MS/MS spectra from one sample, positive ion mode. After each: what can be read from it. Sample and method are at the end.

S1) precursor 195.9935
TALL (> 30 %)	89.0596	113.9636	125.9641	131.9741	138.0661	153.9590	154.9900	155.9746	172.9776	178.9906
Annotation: No confident match or formula. Retention 8.2 min.

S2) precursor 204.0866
TALL (> 30 %)	60.0446 [C2H6NO+]	111.0443 [C6H7O2+ loss of C2H7NO3]	113.9640	126.0551 [C6H8NO2+ loss of C2H6O3]	138.0551 [C7H8NO2+ loss of CH6O3]	139.9819	144.0655 [C6H10NO3+ loss of C2H4O2]	149.0230	154.9901	186.0769 [C8H12NO4+ loss of H2O]
Annotation: [M+H-H2O]+ of C8H15NO6; a weak lead is N-acetylglucosamine, CC(=O)NC1C(O)OC(CO)C(O)C1O or something close to it. Retention 7.5 min.
Possible structures for C8H15NO6 [M+H-H2O]+ (probability): N-acetylglucosamine, CC(=O)NC1C(O)OC(CO)C(O)C1O, p=30% | N-Acetyl-D-Mannosamine, CC(=O)NC(C=O)C(O)C(O)C(O)CO, p=5% | something else, p=65%

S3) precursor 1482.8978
TALL (> 30 %)	126.0548 [C6H8NO2+]	186.0759 [C8H12NO4+]	204.0865 [C8H14NO5+]	264.2683 [C18H34N+]	630.6171
MEDIUM (10–30 %)	138.0548 [C7H8NO2+]	144.0653 [C6H10NO3+]	290.0860 [C11H16NO8+]	366.1395 [C14H24NO10+]	1174.7845 [C62H112NO19+]
Annotation: Ion C73H132N3O27+, likely [M+H]+ of C73H131N3O27; structure open. Retention 8.3 min.

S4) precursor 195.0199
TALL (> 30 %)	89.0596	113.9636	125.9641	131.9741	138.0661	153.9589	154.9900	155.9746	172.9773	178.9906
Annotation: Likely inorganic or metal-containing ion. Retention 7.2 min.

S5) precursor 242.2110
TALL (> 30 %)	81.0698 [C6H9+]	95.0855 [C7H11+]	97.1012 [C7H13+]	109.1012 [C8H13+]	189.1639 [C14H21+ loss of 2 H2O + NH3]	200.2005 [C12H26NO+ loss of C2H2O]	200.2372	207.1746 [C14H23O+ loss of H2O + NH3]	214.2162 [C13H28NO+ loss of CO]	242.2113 [precursor]
Annotation: The ion is C14H28NO2+. Retention 5.4 min.

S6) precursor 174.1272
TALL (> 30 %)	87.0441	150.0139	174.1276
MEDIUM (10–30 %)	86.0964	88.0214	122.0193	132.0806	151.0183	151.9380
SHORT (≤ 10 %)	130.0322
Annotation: Ion formula probably C12H16N+. A better scan would help confirm this. Retention 5.1 min.

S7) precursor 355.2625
TALL (> 30 %)	355.2624 [precursor]
MEDIUM (10–30 %)	308.8994
SHORT (≤ 10 %)	95.0854 [C7H11+]	119.0853 [C9H11+]	147.1169 [C11H15+]	213.1642 [C16H21+]	245.1526 [C16H21O2+]	247.1689 [C16H23O2+]	331.9142	337.2511
Annotation: The ion is C24H35O2+. Class: Steroids and steroid derivatives. Retention 5.2 min.

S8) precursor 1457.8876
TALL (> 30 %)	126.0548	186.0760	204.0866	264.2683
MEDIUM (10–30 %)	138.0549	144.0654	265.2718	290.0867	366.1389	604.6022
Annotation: Fragments with one fitting formula: 144.0654 C6H10NO3+, 138.0549 C7H8NO2+, 126.0548 C6H8NO2+. Retention 7.6 min.

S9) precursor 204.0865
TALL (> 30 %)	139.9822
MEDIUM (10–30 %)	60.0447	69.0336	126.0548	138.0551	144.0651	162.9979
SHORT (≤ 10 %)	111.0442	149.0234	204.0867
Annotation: The ion is C8H14NO5+. Some main peaks are unassigned, so the spectrum may be mixed. Retention 6.1 min.

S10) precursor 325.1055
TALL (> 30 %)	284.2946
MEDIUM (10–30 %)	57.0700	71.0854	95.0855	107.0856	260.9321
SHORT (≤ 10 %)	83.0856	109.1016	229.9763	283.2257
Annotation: Fragments with one fitting formula: 109.1016 C8H13+, 107.0856 C8H11+, 95.0855 C7H11+, 83.0856 C6H11+, 71.0854 C5H11+, 57.0700 C4H9+. Retention 5.3 min.

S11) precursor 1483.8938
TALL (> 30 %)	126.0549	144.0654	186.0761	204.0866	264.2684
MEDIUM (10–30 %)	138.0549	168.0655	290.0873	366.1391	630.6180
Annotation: Fragments with one fitting formula: 168.0655 C8H10NO3+, 144.0654 C6H10NO3+, 138.0549 C7H8NO2+, 126.0549 C6H8NO2+. Retention 7.6 min.

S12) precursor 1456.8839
TALL (> 30 %)	126.0548 [C6H8NO2+]	186.0760 [C8H12NO4+]	204.0865 [C8H14NO5+]	264.2683 [C18H34N+]
MEDIUM (10–30 %)	138.0549 [C7H8NO2+]	144.0654 [C6H10NO3+]	168.0652 [C8H10NO3+]	290.0869 [C11H16NO8+]	366.1385 [C14H24NO10+]	604.6022
Annotation: [M+H]+ of C71H129N3O27; a weak lead is CCCCCCCCCCCCCC=CC(O)C(COC1OC(CO)C(OC2OC(CO)C(OC3OC(CO)C(O)C(O)C3NC(C)=O)C(OC3(C(=O)O)CC(O)C(NC(=O)CO)C(C(O)C(O)CO)O3)C2O)C(O)C1O)NC(=O)CCCCCCCCCCCCCCCCCCCCC or something close to it. Retention 7.2 min.
Possible structures for C71H129N3O27 [M+H]+ (probability): CCCCCCCCCCCCCC=CC(O)C(COC1OC(CO)C(OC2OC(CO)C(OC3OC(CO)C(O)C(O)C3NC(C)=O)C(OC3(C(=O)O)CC(O)C(NC(=O)CO)C(C(O)C(O)CO)O3)C2O)C(O)C1O)NC(=O)CCCCCCCCCCCCCCCCCCCCC, p=28% | something else, p=72%

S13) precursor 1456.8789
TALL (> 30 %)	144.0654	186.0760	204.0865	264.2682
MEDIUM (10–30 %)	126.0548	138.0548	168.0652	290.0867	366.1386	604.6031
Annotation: Fragments with one fitting formula: 168.0652 C8H10NO3+, 144.0654 C6H10NO3+, 138.0548 C7H8NO2+, 126.0548 C6H8NO2+. Retention 6.2 min.

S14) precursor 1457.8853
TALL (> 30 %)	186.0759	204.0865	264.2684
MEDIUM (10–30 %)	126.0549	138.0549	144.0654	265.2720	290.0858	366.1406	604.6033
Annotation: Fragments with one fitting formula: 144.0654 C6H10NO3+, 138.0549 C7H8NO2+, 126.0549 C6H8NO2+. Retention 6.4 min.

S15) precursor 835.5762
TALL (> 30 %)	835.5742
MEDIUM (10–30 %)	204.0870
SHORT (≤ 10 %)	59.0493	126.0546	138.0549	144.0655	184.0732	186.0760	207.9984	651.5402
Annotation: Fragments with one fitting formula: 144.0655 C6H10NO3+, 138.0549 C7H8NO2+, 126.0546 C6H8NO2+, 59.0493 C3H7O+. Retention 8.9 min.

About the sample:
MS platform: Q Exactive
Study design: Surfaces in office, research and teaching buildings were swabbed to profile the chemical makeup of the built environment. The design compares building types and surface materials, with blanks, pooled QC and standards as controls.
Method: C18 positive ESI Q Exactive Plus
Run type: blank
Project: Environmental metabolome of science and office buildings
Tags: built environment
Accession: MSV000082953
